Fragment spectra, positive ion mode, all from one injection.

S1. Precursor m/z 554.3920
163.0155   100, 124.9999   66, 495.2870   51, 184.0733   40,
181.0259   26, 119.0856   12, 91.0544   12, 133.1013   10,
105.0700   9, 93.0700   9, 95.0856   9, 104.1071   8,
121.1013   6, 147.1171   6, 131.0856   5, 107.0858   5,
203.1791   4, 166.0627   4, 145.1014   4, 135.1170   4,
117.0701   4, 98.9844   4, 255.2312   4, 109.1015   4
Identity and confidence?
Low-mass fragments fit 147.1171 C11H15+, 133.1013 C10H13+, 131.0856 C10H11+, 121.1013 C9H13+, 119.0856 C9H11+, 105.0700 C8H9+, 104.1071 C5H14NO+, 95.0856 C7H11+, 93.0700 C7H9+, 91.0544 C7H7+. It comes off at 19.7 min.

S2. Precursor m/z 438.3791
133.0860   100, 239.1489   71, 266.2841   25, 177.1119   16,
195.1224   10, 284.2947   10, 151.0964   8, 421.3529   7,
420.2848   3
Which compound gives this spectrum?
Likely formula C23H48O6 ([M+NH4]+, ion C23H52NO6+). (p = 0.89). It comes off at 20.1 min.
Peaks: 151.0964 C6H15O4+ | 195.1224 C8H19O5+ | 239.1489 C10H23O6+ | 421.3529 C23H49O6+ (loss of NH3)
Ranked candidates for C23H48O6 [M+NH4]+: 2-[2-[2-[2-(2-tridecoxyethoxy)ethoxy]ethoxy]ethoxy]ethanol, CCCCCCCCCCCCCOCCOCCOCCOCCOCCO 13% | CCCCCCCCCCCC(C)OCCOCCOCCOCCOCCO (in silico) 12% | other 75%

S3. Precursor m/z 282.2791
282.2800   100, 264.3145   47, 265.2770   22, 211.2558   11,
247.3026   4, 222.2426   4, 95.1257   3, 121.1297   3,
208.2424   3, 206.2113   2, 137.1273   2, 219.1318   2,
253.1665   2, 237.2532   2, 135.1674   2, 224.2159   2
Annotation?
Tentative composition C18H36NO+. It comes off at 20.2 min.

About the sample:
Species: Mus musculus; MERS coronavirus
Mass spectrometer: LTQ Orbitrap Velos
Treatment: icMERS-CoV MA1 infection, 5x10^6 pfu
Strain: C57BL/6J-hDPP4
Dose: 5x10^6 pfu
Time: day 7
Material: lung
Method: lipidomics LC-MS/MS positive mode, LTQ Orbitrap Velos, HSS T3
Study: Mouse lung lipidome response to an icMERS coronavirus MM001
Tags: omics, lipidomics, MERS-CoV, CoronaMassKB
